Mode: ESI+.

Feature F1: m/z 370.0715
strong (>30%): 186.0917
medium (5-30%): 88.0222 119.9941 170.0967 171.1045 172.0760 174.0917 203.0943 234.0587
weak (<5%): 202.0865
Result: Candidate ion formulas, none certain: C14H16N3O7S+ (85% of fragment height). Observed at 1315 s.

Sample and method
Source given for the study: environmental samples
Method: amino acid targeted analysis
Material: fracking fluid
Study: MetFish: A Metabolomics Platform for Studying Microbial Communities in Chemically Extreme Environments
